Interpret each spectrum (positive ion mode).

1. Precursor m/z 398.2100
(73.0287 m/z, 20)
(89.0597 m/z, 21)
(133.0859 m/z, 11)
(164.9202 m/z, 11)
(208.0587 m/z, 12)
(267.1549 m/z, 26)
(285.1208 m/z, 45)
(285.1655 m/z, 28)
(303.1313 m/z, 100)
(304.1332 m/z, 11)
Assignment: Small ions: 89.0597 C4H9O2+, 73.0287 C3H5O2+. Possible markers: 89.0597 (polyethylene glycol unit). Observed at 1.0 min.

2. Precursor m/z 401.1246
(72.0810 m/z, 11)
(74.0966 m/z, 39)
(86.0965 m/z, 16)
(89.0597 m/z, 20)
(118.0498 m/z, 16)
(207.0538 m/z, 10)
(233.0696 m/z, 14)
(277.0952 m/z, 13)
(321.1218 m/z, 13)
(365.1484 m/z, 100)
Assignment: Mass differences fit HCl to 365.1484. Small ions: 118.0498 C4H8NO3+, 89.0597 C4H9O2+, 86.0965 C5H12N+, 74.0966 C4H12N+, 72.0810 C4H10N+. Possible markers: 89.0597 (polyethylene glycol unit). Observed at 1.7 min.

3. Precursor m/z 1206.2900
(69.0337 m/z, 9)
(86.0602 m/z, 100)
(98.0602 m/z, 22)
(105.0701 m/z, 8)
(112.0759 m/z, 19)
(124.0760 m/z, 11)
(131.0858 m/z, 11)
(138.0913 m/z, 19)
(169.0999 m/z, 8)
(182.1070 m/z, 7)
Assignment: Small ions: 138.0913 C8H12NO+, 131.0858 C10H11+, 124.0760 C7H10NO+, 112.0759 C6H10NO+, 105.0701 C8H9+, 98.0602 C5H8NO+, 86.0602 C4H8NO+, 69.0337 C4H5O+. Observed at 3.1 min.

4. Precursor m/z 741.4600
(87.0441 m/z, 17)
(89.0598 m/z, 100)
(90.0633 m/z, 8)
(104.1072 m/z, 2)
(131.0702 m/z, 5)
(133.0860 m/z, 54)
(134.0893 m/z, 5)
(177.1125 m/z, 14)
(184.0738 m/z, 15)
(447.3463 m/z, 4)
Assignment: Small ions: 131.0702 C6H11O3+, 89.0598 C4H9O2+, 87.0441 C4H7O2+. Possible markers: 89.0598 (polyethylene glycol unit). Observed at 3.0 min.

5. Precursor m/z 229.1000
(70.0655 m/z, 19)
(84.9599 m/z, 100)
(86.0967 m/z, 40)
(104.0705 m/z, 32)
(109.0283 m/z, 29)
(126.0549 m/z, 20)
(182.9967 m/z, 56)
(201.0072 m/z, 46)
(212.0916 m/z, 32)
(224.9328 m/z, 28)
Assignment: Small ions: 126.0549 C6H8NO2+, 109.0283 C6H5O2+, 104.0705 C4H10NO2+, 86.0967 C5H12N+, 70.0655 C4H8N+. Possible markers: 86.0967 (leucine or isoleucine immonium), 70.0655 (proline immonium). Observed at 1.3 min.

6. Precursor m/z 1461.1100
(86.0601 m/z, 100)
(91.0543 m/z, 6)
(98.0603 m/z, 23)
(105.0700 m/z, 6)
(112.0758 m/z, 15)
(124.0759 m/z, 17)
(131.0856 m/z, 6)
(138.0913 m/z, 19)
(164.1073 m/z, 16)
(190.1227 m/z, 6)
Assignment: Small ions: 164.1073 C10H14NO+, 138.0913 C8H12NO+, 131.0856 C10H11+, 124.0759 C7H10NO+, 112.0758 C6H10NO+, 105.0700 C8H9+, 98.0603 C5H8NO+, 91.0543 C7H7+, 86.0601 C4H8NO+. Observed at 2.9 min.

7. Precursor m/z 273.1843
(57.0341 m/z, 50) C3H5O+
(99.0804 m/z, 31) C6H11O+
(119.0856 m/z, 31) C9H11+
(131.0855 m/z, 25) C10H11+
(145.1010 m/z, 23) C11H13+
(175.0158 m/z, 96)
(187.0149 m/z, 47)
(215.0471 m/z, 100)
(255.1740 m/z, 30) C18H23O+ (loss of H2O)
(273.1847 m/z, 74) precursor
Assignment: Ion formula C18H25O2+; adduct and structure open. (p = 0.92). Observed at 2.9 min.

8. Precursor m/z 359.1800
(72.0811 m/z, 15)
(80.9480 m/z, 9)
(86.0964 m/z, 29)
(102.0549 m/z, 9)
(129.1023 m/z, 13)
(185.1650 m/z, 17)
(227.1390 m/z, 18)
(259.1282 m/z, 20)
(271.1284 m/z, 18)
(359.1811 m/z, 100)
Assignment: Mass differences fit C5H8O4 to 227.1390. Small ions: 129.1023 C6H13N2O+, 102.0549 C4H8NO2+, 86.0964 C5H12N+, 72.0811 C4H10N+. Possible markers: 86.0964 (leucine or isoleucine immonium). Tentative formulas, best first: C16H27N2O7+ (86% of fragment height). Observed at 0.6 min.

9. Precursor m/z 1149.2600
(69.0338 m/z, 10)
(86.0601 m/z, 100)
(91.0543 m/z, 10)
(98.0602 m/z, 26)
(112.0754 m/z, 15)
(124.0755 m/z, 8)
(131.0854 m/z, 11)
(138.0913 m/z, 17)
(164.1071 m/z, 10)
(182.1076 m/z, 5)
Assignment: Small ions: 164.1071 C10H14NO+, 138.0913 C8H12NO+, 131.0854 C10H11+, 124.0755 C7H10NO+, 112.0754 C6H10NO+, 98.0602 C5H8NO+, 91.0543 C7H7+, 86.0601 C4H8NO+, 69.0338 C4H5O+. Observed at 3.2 min.

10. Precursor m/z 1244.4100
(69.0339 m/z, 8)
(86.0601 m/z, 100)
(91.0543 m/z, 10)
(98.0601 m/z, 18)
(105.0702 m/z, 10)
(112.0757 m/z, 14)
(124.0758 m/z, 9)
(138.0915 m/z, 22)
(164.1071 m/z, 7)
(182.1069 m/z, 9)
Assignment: Small ions: 164.1071 C10H14NO+, 138.0915 C8H12NO+, 124.0758 C7H10NO+, 112.0757 C6H10NO+, 105.0702 C8H9+, 98.0601 C5H8NO+, 91.0543 C7H7+, 86.0601 C4H8NO+, 69.0339 C4H5O+. Observed at 3.1 min.

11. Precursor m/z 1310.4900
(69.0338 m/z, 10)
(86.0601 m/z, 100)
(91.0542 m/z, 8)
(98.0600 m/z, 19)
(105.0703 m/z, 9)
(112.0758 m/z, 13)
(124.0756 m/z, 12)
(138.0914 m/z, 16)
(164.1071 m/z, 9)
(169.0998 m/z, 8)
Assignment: Small ions: 164.1071 C10H14NO+, 138.0914 C8H12NO+, 124.0756 C7H10NO+, 112.0758 C6H10NO+, 105.0703 C8H9+, 98.0600 C5H8NO+, 91.0542 C7H7+, 86.0601 C4H8NO+, 69.0338 C4H5O+. Observed at 3.2 min.

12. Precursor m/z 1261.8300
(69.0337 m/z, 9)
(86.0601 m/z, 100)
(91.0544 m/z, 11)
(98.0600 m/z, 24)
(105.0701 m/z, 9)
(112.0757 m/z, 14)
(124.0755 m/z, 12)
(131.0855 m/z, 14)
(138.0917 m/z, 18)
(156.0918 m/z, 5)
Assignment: Small ions: 138.0917 C8H12NO+, 131.0855 C10H11+, 124.0755 C7H10NO+, 112.0757 C6H10NO+, 105.0701 C8H9+, 98.0600 C5H8NO+, 91.0544 C7H7+, 86.0601 C4H8NO+, 69.0337 C4H5O+. Observed at 3.4 min.

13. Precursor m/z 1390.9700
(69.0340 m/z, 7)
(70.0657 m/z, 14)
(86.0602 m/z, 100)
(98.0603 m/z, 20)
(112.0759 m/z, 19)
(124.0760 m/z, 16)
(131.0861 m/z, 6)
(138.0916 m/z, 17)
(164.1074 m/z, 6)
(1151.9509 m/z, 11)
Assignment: Small ions: 164.1074 C10H14NO+, 138.0916 C8H12NO+, 131.0861 C10H11+, 124.0760 C7H10NO+, 112.0759 C6H10NO+, 98.0603 C5H8NO+, 86.0602 C4H8NO+, 70.0657 C4H8N+, 69.0340 C4H5O+. Observed at 3.3 min.

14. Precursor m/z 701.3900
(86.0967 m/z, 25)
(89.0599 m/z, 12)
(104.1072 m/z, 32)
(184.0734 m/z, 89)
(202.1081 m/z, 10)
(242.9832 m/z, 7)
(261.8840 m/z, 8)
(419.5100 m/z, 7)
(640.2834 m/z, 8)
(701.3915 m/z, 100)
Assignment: Small ions: 104.1072 C5H14NO+, 89.0599 C4H9O2+, 86.0967 C5H12N+. Possible markers: 104.1072 (choline). Observed at 2.9 min.

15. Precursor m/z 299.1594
(87.0441 m/z, 9) C4H7O2+
(89.0597 m/z, 6) C4H9O2+
(133.0860 m/z, 3)
(224.1156 m/z, 5) C11H16N2O3+•
(225.1234 m/z, 5) C11H17N2O3+ (loss of C3H6O2)
(253.1175 m/z, 6) C12H17N2O4+ (loss of C2H6O)
(255.0972 m/z, 43) C11H15N2O5+ (loss of C3H8)
(256.1004 m/z, 2)
(284.1361 m/z, 24) C13H20N2O5+•
(299.1593 m/z, 100) precursor
Assignment: Likely formula C14H22N2O5 ([M+H]+, ion C14H23N2O5+). Likely class: Carboxylic acids and derivatives. A better scan would help confirm this. (p = 0.87). Observed at 0.8 min.

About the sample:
Source given for the study: environmental samples
Instrument: Q Exactive
Preparation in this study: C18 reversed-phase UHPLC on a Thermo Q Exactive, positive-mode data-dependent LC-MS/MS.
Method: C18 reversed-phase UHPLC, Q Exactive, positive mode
Study: EMP 500 Metabolomics
